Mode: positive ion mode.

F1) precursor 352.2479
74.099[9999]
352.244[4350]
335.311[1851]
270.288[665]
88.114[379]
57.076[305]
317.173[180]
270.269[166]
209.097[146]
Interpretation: Ion formula C20H34NO4+; adduct and structure open. This scan alone may not settle the call. Eluted at 4.7 min.

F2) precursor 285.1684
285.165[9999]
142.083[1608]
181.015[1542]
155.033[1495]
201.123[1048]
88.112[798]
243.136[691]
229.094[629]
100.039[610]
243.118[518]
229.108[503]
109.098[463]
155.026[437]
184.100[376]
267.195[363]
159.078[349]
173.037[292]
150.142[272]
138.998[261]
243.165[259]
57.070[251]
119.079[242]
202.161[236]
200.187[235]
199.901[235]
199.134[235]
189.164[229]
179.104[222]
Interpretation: Low-mass fragments fit 88.112 C5H14N+, 57.070 C4H9+. Eluted at 4.5 min.

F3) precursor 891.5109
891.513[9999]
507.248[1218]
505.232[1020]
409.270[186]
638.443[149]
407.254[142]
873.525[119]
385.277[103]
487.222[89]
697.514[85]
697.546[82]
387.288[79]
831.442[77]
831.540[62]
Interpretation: Best ion formula, uncertain: C50H77NaO10P+. Eluted at 5.1 min.

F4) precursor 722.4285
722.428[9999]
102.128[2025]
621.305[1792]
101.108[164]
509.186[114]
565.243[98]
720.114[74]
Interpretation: Low-mass fragments fit 102.128 C6H16N+, 101.108 C5H13N2+. Eluted at 4.7 min.

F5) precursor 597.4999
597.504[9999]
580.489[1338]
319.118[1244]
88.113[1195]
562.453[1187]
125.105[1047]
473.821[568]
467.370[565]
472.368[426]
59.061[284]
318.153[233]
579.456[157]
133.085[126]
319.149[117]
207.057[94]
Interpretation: Low-mass fragments fit 88.113 C5H14N+, 59.061 C2H7N2+. Eluted at 4.6 min.

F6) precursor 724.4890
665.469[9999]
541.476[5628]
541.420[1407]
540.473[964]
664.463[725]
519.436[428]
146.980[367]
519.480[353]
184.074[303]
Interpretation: Best ion formula, uncertain: C38H72NNaO8P+. Eluted at 5.2 min.

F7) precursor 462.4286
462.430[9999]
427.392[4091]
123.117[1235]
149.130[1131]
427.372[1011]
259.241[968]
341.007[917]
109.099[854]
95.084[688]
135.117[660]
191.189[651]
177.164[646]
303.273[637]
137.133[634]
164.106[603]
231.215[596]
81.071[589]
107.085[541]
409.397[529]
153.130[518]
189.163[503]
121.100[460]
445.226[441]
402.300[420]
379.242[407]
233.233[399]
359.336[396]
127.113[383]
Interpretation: Best ion formula, uncertain: C30H56NO2+. This scan alone may not settle the call. Estimated probability 0.79. Eluted at 5.2 min.
Peak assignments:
- m/z 107.085 C8H11+
- m/z 121.100 C9H13+
- m/z 123.117 C9H15+
- m/z 135.117 C10H15+
- m/z 137.133 C10H17+
- m/z 164.106 C10H14NO+
- m/z 177.164 C13H21+
- m/z 189.163 C14H21+
- m/z 259.241 C19H31+
- m/z 427.392 C30H51O+ loss of H2O + NH3
- m/z 462.430 C30H56NO2+ (precursor)

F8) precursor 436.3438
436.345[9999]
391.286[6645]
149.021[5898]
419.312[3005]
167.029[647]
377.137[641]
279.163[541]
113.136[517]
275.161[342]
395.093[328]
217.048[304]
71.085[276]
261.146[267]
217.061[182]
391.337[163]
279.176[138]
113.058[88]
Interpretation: Best ion formula, uncertain: C26H46NO4+. This scan alone may not settle the call. Eluted at 5.3 min.

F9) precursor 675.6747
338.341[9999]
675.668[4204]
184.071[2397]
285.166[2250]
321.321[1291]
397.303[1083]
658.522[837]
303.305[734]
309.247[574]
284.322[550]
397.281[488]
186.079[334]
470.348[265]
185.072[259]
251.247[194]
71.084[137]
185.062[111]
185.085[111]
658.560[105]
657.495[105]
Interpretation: Probably FA 22:1 amide, C22H43NO, as [2M+H]+. This ion alone may not settle the call. Estimated probability 0.73. Eluted at 4.6 min.
Peak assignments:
- m/z 303.305 C22H39+
- m/z 338.341 C22H44NO+
- m/z 675.668 C44H87N2O2+ (precursor)

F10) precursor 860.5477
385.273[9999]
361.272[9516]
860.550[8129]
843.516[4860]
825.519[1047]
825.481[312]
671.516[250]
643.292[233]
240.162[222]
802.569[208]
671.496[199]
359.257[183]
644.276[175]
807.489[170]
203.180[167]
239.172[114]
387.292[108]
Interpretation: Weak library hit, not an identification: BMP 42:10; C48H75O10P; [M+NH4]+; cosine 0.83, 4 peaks. Eluted at 4.8 min.

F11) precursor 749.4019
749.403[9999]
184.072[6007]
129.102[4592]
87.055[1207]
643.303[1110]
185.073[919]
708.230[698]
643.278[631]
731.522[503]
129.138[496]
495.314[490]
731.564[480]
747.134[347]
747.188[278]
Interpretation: Low-mass fragments fit 129.138 C7H17N2+, 87.055 C3H7N2O+. Eluted at 4.7 min.

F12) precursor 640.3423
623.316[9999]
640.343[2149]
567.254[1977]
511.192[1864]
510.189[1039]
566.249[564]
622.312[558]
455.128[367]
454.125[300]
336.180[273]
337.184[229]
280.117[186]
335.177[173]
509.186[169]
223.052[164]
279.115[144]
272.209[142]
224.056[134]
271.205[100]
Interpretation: Neutral losses: NH3 to 623.316. Candidate ion formulas, none certain: C31H50N3O11+ (86% of fragment height). Eluted at 4.7 min.

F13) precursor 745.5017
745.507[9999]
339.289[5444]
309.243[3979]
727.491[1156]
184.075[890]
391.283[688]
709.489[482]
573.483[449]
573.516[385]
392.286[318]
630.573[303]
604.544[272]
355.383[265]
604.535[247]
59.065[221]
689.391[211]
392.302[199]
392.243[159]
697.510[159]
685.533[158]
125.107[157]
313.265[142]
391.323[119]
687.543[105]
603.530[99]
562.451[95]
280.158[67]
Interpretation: Neutral losses: H2O to 727.491. Candidate ion formulas, none certain: C42H69N2O9+ (76% of fragment height). Eluted at 5.0 min.

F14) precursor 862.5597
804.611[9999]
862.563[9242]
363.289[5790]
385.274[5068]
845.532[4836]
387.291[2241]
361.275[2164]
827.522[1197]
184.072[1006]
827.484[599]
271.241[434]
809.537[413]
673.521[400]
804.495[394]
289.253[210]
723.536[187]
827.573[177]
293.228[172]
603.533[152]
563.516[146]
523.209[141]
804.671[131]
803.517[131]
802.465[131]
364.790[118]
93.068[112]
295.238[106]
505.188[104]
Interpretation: Best ion formula, uncertain: C48H81NO10P+. Class: Glycerophospholipids. Estimated probability 0.90. Eluted at 5.2 min.
Peak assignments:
- m/z 184.072 C5H15NO4P+
- m/z 271.241 C20H31+
- m/z 363.289 C23H39O3+
- m/z 385.274 C25H37O3+
- m/z 827.522 C48H76O9P+ loss of H2O + NH3
- m/z 845.532 C48H78O10P+ loss of NH3
- m/z 862.563 C48H81NO10P+ (precursor)

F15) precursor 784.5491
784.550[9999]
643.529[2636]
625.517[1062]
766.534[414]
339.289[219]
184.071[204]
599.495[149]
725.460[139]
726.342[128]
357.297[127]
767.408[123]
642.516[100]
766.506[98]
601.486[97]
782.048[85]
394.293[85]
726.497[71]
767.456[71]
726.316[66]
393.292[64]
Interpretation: Best ion formula, uncertain: C43H79NO9P+. Class: Glycerophospholipids. Estimated probability 0.87. Eluted at 4.9 min.
Peak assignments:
- m/z 339.289 C21H39O3+
- m/z 643.529 C41H71O5+
- m/z 766.534 C43H77NO8P+ loss of H2O
- m/z 784.550 C43H79NO9P+ (precursor)

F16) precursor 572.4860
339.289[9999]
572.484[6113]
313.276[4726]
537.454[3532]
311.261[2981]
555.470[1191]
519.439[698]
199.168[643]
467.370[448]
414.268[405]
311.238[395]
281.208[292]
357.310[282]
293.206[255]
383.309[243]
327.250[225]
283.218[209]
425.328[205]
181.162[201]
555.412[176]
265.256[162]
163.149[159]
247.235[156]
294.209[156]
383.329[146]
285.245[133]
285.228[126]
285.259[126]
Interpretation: Best ion formula, uncertain: C33H66NO6+. Class: Glycerolipids. Estimated probability 0.77. Eluted at 5.2 min.
Peak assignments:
- m/z 311.261 C22H33N+•
- m/z 313.276 C22H35N+•
- m/z 339.289 C21H39O3+
- m/z 519.439 C33H59O4+ loss of 2 H2O + NH3
- m/z 537.454 C33H61O5+ loss of H2O + NH3
- m/z 572.484 C33H66NO6+ (precursor)

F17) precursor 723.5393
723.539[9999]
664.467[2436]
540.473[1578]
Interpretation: A weak lead: SM 34:2;O2, C39H77N2O6P, [M+Na]+. Estimated probability 0.56. Eluted at 5.3 min.
Peak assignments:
- m/z 540.473 C34H63NNaO2+
- m/z 664.467 C36H68NNaO6P+ loss of C3H9N
- m/z 723.539 C39H77N2NaO6P+ (precursor)

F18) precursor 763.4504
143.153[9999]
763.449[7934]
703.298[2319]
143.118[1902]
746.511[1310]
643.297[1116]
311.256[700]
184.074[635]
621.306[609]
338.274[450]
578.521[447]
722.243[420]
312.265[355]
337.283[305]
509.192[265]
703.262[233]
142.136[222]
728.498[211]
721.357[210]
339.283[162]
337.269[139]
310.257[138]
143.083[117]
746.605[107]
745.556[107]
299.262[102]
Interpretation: Low-mass fragments fit 143.153 C8H19N2+, 143.118 C7H15N2O+. Eluted at 4.8 min.

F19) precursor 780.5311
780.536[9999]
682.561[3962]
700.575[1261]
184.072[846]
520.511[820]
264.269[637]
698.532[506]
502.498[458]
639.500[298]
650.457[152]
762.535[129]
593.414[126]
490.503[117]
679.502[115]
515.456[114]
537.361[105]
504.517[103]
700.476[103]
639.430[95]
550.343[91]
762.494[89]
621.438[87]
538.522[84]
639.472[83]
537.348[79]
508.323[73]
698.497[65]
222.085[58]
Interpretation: Neutral losses: SO3 to 700.575. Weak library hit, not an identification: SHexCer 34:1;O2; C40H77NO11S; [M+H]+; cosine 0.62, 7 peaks. Eluted at 5.1 min.

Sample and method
Organism: Homo sapiens
Medium: delipidated serum DMEM
Time: 24 h
Material: cultured hepatoma cells
Treatment: oleic acid 200 uM
Strain: HuH-7 Lok
Genotype: PPP1R3B knockdown (shRNA 2640)
Method: positive mode QTOF lipidomics
Study: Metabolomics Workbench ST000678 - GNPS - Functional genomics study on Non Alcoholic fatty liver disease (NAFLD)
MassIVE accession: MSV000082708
